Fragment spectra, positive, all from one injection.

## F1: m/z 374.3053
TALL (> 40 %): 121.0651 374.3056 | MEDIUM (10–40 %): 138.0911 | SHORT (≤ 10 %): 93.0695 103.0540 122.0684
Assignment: C24H40NO2+; most likely C24H39NO2 as [M+H]+. No structure assigned. Likely class: Phenols. (p = 0.97). Eluted at 7.4 min.
Assigned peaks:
- 374.3056 precursor
- 138.0911 C8H12NO+
- 121.0651 C8H9O+
- 103.0540 C8H7+
- 93.0695 C7H9+

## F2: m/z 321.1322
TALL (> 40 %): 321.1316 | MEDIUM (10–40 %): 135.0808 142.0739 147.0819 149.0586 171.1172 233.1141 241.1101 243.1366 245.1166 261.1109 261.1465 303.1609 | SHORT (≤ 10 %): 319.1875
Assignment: Best ion formula, uncertain: C15H22NaO6+. This scan alone may not settle the call. Eluted at 2.9 min.

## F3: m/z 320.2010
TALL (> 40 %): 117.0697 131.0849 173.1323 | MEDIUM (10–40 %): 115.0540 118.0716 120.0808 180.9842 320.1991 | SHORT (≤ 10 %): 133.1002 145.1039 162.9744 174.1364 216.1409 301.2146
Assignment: C22H26NO+; most likely C22H25NO as [M+H]+. No structure assigned. (p = 0.71). Eluted at 3.9 min.
Assigned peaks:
- 320.1991 precursor
- 173.1323 C13H17+ (C9H9NO lost)
- 133.1002 C10H13+ (C12H13NO lost)
- 131.0849 C10H11+ (C12H15NO lost)
- 120.0808 C8H10N+
- 117.0697 C9H9+
- 115.0540 C9H7+

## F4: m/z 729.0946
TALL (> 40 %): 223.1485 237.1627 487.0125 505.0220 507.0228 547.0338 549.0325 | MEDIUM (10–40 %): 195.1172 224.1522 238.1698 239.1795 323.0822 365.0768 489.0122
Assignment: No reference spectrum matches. Formula: undetermined. Precursor loses C6H12O6 to 549.0325. Eluted at 5.8 min.

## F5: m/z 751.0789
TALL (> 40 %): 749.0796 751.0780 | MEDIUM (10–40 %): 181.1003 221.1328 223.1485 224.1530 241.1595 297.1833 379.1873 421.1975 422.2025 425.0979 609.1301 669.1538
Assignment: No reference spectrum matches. Formula: undetermined. Eluted at 5.8 min.

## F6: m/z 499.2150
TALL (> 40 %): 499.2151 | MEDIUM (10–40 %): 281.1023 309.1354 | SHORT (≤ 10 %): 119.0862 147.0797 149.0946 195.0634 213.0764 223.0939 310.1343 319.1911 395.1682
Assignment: C22H36NaO11+; most likely C22H36O11 as [M+Na]+. No structure assigned. Likely class: Carboxylic acids and derivatives. (p = 0.91). Eluted at 3.5 min.
Structure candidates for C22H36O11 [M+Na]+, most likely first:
- CCOC(=O)CC(C)OC(=O)CC(C)OC(=O)CC(C)OC(=O)CC(C)OC(=O)CC(C)O (in silico) (20%)
- none of these (80%)
Assigned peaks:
- 499.2151 precursor
- 319.1911 C19H27O4+ (C3H9NaO7 lost)
- 281.1023 C14H17O6+
- 223.0939 C10H16NaO4+
- 213.0764 C10H13O5+
- 195.0634 C8H12NaO4+
- 149.0946 C8H14NaO+
- 147.0797 C10H11O+
- 119.0862 C9H11+

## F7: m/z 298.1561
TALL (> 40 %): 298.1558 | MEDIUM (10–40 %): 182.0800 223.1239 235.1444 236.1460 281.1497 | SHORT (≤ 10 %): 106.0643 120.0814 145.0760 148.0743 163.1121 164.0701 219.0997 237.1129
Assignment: Best ion formula, uncertain: C17H20N3O2+. Eluted at 2.7 min.

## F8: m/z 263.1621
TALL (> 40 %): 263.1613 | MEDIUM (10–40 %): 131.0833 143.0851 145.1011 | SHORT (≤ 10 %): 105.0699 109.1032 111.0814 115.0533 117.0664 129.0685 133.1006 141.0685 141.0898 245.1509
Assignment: Best ion formula, uncertain: C14H24NaO3+. (p = 0.74). Eluted at 3.7 min.
Assigned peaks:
- 263.1613 precursor
- 245.1509 C14H22NaO2+ (H2O lost)
- 145.1011 C11H13+ (C3H11NaO3 lost)
- 143.0851 C11H11+ (C3H13NaO3 lost)
- 133.1006 C10H13+ (C4H11NaO3 lost)
- 115.0533 C9H7+ (C5H17NaO3 lost)
- 111.0814 C7H11O+ (C7H13NaO2 lost)
- 105.0699 C8H9+ (C6H15NaO3 lost)

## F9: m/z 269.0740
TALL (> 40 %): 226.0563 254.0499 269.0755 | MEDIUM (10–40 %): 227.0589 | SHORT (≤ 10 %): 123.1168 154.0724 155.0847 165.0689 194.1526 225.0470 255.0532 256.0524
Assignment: C15H13N2OS+; most likely C15H12N2OS as [M+H]+. No structure assigned. (p = 0.78). Eluted at 3.5 min.
Assigned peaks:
- 269.0755 precursor
- 254.0499 C14H10N2OS+•
- 226.0563 C13H10N2S+•
- 225.0470 C13H9N2S+ (C2H4O lost)
- 165.0689 C13H9+ (C2H4N2OS lost)
- 155.0847 C12H11+ (C3H2N2OS lost)

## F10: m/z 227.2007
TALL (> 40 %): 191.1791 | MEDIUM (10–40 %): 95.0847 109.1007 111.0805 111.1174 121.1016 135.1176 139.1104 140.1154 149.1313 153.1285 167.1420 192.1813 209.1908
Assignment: [M+H]+ of C14H26O2; a weak lead is delta-Tetradecalactone, CCCCCCCCCC1CCCC(=O)O1 or something close to it. (p = 0.50). Eluted at 6.6 min.
Structure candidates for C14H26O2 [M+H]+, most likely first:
- delta-Tetradecalactone, CCCCCCCCCC1CCCC(=O)O1 (36%)
- gamma-Tetradecalactone, CCCCCCCCCCC1CCC(=O)O1 (7%)
- 8-heptyloxocan-2-one, CCCCCCCC1CCCCCC(=O)O1 (4%)
- none of these (53%)
Assigned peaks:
- 209.1908 C14H25O+ (H2O lost)
- 191.1791 C14H23+ (2 H2O lost)
- 167.1420 C11H19O+ (C3H8O lost)
- 149.1313 C11H17+ (C3H10O2 lost)
- 121.1016 C9H13+ (C5H14O2 lost)
- 111.1174 C8H15+ (C6H12O2 lost)
- 111.0805 C7H11O+ (C7H16O lost)
- 109.1007 C8H13+ (C6H14O2 lost)
- 95.0847 C7H11+ (C7H16O2 lost)

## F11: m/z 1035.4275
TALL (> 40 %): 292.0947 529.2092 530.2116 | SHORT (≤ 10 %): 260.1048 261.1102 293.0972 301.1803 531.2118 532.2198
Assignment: The ion is C64H60N4NaO8+. Much of the strong signal is not assigned to this ion. Eluted at 5.2 min.

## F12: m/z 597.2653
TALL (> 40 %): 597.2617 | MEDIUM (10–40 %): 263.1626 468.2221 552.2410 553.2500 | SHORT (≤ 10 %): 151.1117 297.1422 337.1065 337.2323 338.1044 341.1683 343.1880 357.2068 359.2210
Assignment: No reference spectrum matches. Formula: undetermined. Precursor loses CH3NO to 552.2410, C5H7NO3 to 468.2221. Eluted at 3.7 min.

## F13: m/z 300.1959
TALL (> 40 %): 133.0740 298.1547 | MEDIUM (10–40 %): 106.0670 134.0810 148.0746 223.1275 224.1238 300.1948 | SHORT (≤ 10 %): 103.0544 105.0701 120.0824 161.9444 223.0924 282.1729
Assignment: Best ion formula, uncertain: C19H26NO2+. This scan alone may not settle the call. Much of the strong signal is not assigned to this ion. Eluted at 2.6 min.

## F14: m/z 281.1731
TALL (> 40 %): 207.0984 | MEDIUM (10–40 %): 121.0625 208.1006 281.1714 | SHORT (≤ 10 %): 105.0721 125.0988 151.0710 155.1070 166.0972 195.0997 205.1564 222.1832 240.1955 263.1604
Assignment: Best ion formula, uncertain: C14H26NaO4+. This scan alone may not settle the call. (p = 0.81). Eluted at 3.7 min.
Structure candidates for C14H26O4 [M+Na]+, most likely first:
- Valproate pivoxil, CCCC(CCC)C(=O)OCOC(=O)C(C)(C)C (17%)
- none of these (83%)
Assigned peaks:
- 281.1714 precursor
- 263.1604 C14H24NaO3+ (H2O lost)
- 207.0984 C10H16NaO3+ (C4H10O lost)
- 205.1564 C12H22NaO+ (C2H4O3 lost)
- 195.0997 C9H16NaO3+ (C5H10O lost)
- 155.1070 C9H15O2+ (C5H11NaO2 lost)
- 121.0625 C6H10NaO+ (C8H16O3 lost)

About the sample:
Source: Cyanobacteria
MS platform: maXis
Dataset: Cyanobacteria Plate 32 33 34
Keywords: cyanobacterial extracts
